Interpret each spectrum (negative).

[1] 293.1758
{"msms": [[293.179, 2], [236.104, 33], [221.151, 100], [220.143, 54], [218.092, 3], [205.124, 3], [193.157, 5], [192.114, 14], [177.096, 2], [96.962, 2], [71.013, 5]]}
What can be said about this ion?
Composition C17H25O4-; not identified further. A better scan would help confirm this. Some main peaks are unassigned, so the spectrum may be mixed. tR 0.9 min.

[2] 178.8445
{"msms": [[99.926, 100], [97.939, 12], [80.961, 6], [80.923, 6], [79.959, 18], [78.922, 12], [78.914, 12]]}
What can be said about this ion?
Likely inorganic or metal-containing ion. Estimated probability 0.80. tR 0.9 min.

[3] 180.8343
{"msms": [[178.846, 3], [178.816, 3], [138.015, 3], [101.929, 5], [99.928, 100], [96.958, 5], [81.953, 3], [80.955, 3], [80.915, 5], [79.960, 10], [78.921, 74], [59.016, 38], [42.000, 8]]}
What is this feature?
Likely inorganic or metal-containing ion. Estimated probability 0.80. tR 0.9 min.

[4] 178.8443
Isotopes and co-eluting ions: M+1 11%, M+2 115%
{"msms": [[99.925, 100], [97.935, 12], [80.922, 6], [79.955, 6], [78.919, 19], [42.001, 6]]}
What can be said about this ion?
Likely inorganic or metal-containing ion. Estimated probability 0.80. tR 1.0 min.

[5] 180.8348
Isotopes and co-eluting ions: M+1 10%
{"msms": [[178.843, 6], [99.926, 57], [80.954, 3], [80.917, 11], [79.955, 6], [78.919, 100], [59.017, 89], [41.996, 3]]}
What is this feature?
Likely inorganic or metal-containing ion. Estimated probability 0.80. tR 1.0 min.

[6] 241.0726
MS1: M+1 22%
{"msms": [[225.027, 3], [217.089, 3], [198.064, 60], [192.115, 11], [177.094, 14], [170.070, 8], [136.986, 3], [134.034, 3], [129.049, 3], [116.051, 3], [85.065, 3], [84.006, 3], [80.920, 3], [78.922, 3], [78.918, 8], [41.998, 100, "CNO-"]]}
Best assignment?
Composition C12H9N4O2-; not identified further. A better scan would help confirm this. Estimated probability 0.95. tR 1.0 min.

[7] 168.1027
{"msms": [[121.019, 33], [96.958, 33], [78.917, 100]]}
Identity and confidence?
Tentative composition C9H14NO2-. Some main peaks are unassigned, so the spectrum may be mixed. tR 1.0 min.

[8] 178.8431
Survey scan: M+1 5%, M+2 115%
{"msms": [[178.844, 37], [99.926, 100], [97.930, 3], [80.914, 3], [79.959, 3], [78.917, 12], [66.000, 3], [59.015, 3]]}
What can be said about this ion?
Likely inorganic or metal-containing ion. Estimated probability 0.80. tR 1.0 min.

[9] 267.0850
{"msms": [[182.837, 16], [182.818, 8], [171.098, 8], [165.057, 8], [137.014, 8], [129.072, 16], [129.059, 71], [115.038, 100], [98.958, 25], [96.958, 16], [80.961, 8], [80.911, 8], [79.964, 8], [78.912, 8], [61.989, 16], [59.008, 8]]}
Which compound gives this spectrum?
By mass alone: 129.072 C10H9-. No confident formula. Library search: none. tR 1.0 min.

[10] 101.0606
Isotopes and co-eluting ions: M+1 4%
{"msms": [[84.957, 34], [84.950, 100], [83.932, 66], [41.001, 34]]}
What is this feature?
Tentative composition C5H9O2-. Some main peaks are unassigned, so the spectrum may be mixed. tR 1.1 min.

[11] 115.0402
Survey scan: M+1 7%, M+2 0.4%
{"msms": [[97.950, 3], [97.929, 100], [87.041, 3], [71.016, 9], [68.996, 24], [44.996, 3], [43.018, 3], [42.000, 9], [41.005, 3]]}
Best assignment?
Likely formula C5H8O3 ([M-H]-, ion C5H7O3-). Some main peaks are unassigned, so the spectrum may be mixed. tR 1.1 min.

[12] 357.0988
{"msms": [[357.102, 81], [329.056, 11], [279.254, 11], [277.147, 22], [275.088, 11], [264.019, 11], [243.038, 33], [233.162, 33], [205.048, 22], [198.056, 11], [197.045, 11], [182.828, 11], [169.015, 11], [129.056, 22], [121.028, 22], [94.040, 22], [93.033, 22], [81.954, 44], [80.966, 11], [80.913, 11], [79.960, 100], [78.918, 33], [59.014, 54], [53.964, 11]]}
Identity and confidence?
Tentative composition C16H21O7S-. A better scan would help confirm this. tR 1.1 min.

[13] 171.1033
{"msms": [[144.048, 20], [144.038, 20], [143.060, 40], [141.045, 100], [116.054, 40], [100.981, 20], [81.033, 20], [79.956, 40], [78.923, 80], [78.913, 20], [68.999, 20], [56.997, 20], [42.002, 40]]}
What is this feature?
Composition C9H15O3-; not identified further. A better scan would help confirm this. Some main peaks are unassigned, so the spectrum may be mixed. The spectrum may be mixed. tR 1.1 min.

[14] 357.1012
{"msms": [[357.102, 84, "C16H21O7S- (precursor)"], [329.059, 9], [298.983, 7], [291.094, 5], [277.165, 2], [277.144, 7, "C16H21O4- (SO3 lost)"], [277.100, 2], [275.094, 5], [273.078, 5], [271.068, 5], [269.064, 2], [264.031, 7], [264.017, 2], [263.036, 7, "C13H11O4S- (C3H10O3 lost)"], [263.016, 5], [262.023, 5], [255.091, 5], [243.033, 48, "C10H11O5S-"], [241.077, 7, "C8H17O6S-"], [233.153, 43, "C15H21O2-"], [229.035, 5, "C9H9O7-"], [227.024, 5, "C6H11O7S-"], [197.045, 5, "C9H9O5-"], [196.048, 5], [165.086, 5], [163.070, 5], [150.068, 5], [129.053, 9], [93.032, 5], [82.960, 5], [80.970, 7], [80.918, 9], [79.959, 100], [78.917, 7], [61.990, 5], [59.014, 44, "C2H3O2-"]]}
Annotation?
Composition C16H21O7S-; not identified further. A better scan would help confirm this. Estimated probability 0.96. The spectrum may be mixed. tR 1.1 min.

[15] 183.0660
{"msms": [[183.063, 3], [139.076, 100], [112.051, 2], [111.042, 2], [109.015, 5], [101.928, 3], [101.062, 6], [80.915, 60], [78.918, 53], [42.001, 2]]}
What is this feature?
Tentative composition C9H11O4-. This spectrum alone may not be enough to confirm it. The spectrum may be mixed. tR 1.2 min.

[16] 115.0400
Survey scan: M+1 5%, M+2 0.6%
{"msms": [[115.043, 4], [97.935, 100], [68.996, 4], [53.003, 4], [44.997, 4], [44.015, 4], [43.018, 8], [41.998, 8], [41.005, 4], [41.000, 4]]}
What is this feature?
Likely formula C5H8O3 ([M-H]-, ion C5H7O3-). Some main peaks are unassigned, so the spectrum may be mixed. tR 1.2 min.

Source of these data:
Sample origin: Homo sapiens
Instrument: ABI Sciex 6600 TripleTOF
Preparation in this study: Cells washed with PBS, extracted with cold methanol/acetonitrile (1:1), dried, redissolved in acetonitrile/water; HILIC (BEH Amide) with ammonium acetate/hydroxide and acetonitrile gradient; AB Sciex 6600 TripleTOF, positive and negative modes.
Material: Cultured cells
Genotype: circLARP2 knockout
Strain: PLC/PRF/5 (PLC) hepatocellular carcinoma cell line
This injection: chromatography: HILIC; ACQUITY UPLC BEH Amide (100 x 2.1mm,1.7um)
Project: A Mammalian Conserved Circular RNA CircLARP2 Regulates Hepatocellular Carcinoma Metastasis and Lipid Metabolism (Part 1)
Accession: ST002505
